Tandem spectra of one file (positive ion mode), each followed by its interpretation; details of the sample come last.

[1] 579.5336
95.0856[100] C7H11+
97.1012[36] C7H13+
109.1012[64] C8H13+
111.1169[15] C8H15+
123.1168[31] C9H15+
125.1326[3]
137.1323[13] C10H17+
151.1482[5] C11H19+
165.1635[4]
239.2369[9] C16H31O+
267.2684[5] C18H35O+
282.3152[3]
579.5334[25] precursor
Result: Ion formula probably C37H71O4+. Elutes at 63.8 min.

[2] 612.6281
264.2683[13] C18H34N+
267.2681[5] C18H35O+
296.3308[16] C20H42N+
300.3257[10] C19H42NO+
324.3620[19] C22H46N+
328.3569[9] C21H46NO+
342.3361[48] C21H44NO2+
352.3930[19] C24H50N+
370.3674[89] C23H48NO2+
384.3836[7] C24H50NO2+
398.3991[100] C25H52NO2+
412.4142[8] C26H54NO2+
426.4301[29] C27H56NO2+
440.4457[8] C28H58NO2+
556.3990[7]
578.6229[12]
594.6187[7] C39H80NO2+
612.6262[99] precursor
Result: Ion formula probably C39H82NO3+. Elutes at 63.3 min.

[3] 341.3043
95.0855[29] C7H11+
97.1012[14] C7H13+
103.0753[4] C5H11O2+
109.1012[17] C8H13+
111.1168[6] C8H15+
117.0910[2] C6H13O2+
121.1013[2] C9H13+
123.1167[10] C9H15+
125.0962[1]
131.1063[1]
135.1167[2] C10H15+
137.1322[3] C10H17+
149.1317[1]
151.1480[1] C11H19+
267.2682[3] C18H35O+
285.2784[13] C18H37O2+
324.9861[3]
341.3045[100] precursor
Result: Probably MG 18:0, C21H42O4, as [M+H-H2O]+. Elutes at 63.8 min.

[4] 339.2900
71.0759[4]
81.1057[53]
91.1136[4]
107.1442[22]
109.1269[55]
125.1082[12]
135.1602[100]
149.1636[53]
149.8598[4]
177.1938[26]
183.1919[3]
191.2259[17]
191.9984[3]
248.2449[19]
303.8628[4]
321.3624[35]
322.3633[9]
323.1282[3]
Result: Ion formula probably C21H39O3+. This scan alone may not settle the call. Much of the strong signal is not assigned to this ion. Elutes at 63.8 min.

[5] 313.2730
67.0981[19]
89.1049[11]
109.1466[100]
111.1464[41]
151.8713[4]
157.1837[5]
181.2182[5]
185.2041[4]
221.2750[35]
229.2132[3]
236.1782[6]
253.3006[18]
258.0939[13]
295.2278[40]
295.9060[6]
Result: Ion formula probably C19H37O3+. This scan alone may not settle the call. Much of the strong signal is not assigned to this ion. Elutes at 63.9 min.

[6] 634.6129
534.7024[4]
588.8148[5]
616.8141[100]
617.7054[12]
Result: Likely inorganic or metal-containing ion. Elutes at 63.3 min.

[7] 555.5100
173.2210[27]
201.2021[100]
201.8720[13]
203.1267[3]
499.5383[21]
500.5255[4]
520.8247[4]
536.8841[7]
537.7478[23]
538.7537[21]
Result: Likely inorganic or metal-containing ion. Elutes at 63.4 min.

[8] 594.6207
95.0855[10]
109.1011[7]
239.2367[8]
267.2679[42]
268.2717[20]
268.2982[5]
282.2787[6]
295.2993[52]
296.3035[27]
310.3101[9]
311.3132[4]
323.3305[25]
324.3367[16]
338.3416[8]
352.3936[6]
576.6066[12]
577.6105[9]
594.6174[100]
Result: By mass alone: 109.1011 C8H13+, 95.0855 C7H11+. Elutes at 63.6 min.

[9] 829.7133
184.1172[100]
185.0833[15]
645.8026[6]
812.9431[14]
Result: Ion formula probably C48H98N2O6P+. Much of the strong signal is not assigned to this ion. Elutes at 63.6 min.

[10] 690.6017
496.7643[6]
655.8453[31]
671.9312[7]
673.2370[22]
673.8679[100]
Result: Composition C43H80NO5+; not identified further. This scan alone may not settle the call. Much of the strong signal is not assigned to this ion. Elutes at 63.5 min.

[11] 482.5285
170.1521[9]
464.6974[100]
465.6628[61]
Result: Composition C32H68NO+; not identified further. This scan alone may not settle the call. Elutes at 63.3 min.

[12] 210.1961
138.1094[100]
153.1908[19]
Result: Composition C12H24N3+; not identified further. This scan alone may not settle the call. Much of the strong signal is not assigned to this ion. Elutes at 63.4 min.

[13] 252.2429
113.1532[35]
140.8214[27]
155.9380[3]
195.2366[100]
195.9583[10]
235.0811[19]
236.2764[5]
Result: Composition C15H30N3+; not identified further. This scan alone may not settle the call. Much of the strong signal is not assigned to this ion. Elutes at 63.7 min.

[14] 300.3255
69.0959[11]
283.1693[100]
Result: Ion formula probably C19H42NO+. Much of the strong signal is not assigned to this ion. Elutes at 63.6 min.

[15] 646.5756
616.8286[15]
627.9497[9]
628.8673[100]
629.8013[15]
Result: Likely inorganic or metal-containing ion. Elutes at 63.7 min.

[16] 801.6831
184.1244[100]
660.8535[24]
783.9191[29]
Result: Probably SM 41:1;O2, C46H93N2O6P, as [M+H]+. Elutes at 63.3 min.

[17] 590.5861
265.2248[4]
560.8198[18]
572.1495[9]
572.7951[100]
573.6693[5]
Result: Composition C39H76NO2+; not identified further. This scan alone may not settle the call. Much of the strong signal is not assigned to this ion. Elutes at 63.4 min.

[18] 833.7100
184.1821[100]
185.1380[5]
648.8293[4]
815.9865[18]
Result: Ion formula probably C47H98N2O7P+. This scan alone may not settle the call. Elutes at 63.5 min.

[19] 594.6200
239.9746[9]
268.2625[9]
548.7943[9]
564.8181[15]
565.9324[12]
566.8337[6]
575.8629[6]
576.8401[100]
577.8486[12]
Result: Likely inorganic or metal-containing ion. Elutes at 64.0 min.

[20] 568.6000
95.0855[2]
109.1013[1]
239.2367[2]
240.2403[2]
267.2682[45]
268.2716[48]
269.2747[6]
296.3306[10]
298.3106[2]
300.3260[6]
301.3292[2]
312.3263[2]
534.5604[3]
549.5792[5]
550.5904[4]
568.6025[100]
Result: Likely inorganic or metal-containing ion. This scan alone may not settle the call. Elutes at 63.3 min.

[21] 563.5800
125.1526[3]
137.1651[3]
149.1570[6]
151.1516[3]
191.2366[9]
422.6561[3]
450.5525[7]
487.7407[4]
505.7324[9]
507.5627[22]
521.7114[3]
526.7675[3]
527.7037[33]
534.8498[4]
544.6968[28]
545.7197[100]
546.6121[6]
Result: Likely inorganic or metal-containing ion. Elutes at 63.6 min.

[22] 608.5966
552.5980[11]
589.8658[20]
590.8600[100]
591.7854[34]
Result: Composition C39H78NO3+; not identified further. This scan alone may not settle the call. Elutes at 63.4 min.

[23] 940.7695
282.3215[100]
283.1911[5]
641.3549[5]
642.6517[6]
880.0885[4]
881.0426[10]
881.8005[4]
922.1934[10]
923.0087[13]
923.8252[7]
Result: Ion formula probably C55H107NO8P+. This scan alone may not settle the call. Much of the strong signal is not assigned to this ion. Elutes at 63.9 min.

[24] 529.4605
135.0804[4] C9H11O+
147.0441[22] C9H7O2+
165.0546[100] C9H9O3+
175.1117[12] C12H15O+
203.1067[21] C13H15O2+
221.1172[79] C13H17O3+
259.1693[49] C17H23O2+
Result: [M+H]+ of C35H60O3; a weak lead is CCCCCCCCCCCCCCCCCCOC(=O)C=Cc1cc(C(C)(C)C)c(O)c(C(C)(C)C)c1 or something close to it. Class: Fatty Acyls. Elutes at 63.7 min.
Structure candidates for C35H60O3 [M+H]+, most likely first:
- CCCCCCCCCCCCCCCCCCOC(=O)C=Cc1cc(C(C)(C)C)c(O)c(C(C)(C)C)c1, p=0.70
- none of these, p=0.30

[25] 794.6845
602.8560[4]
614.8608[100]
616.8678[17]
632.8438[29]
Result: Composition C48H92NO7+; not identified further. This scan alone may not settle the call. Much of the strong signal is not assigned to this ion. Elutes at 63.9 min.

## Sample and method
Organism: Homo sapiens
MS platform: LTQ Orbitrap Velos
Preparation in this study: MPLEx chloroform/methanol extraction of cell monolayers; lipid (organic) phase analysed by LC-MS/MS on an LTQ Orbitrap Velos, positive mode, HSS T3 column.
Material: primary human airway epithelial cells
Method: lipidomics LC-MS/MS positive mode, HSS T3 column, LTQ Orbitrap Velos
Time: 36 h
Treatment: mock infection
Dataset: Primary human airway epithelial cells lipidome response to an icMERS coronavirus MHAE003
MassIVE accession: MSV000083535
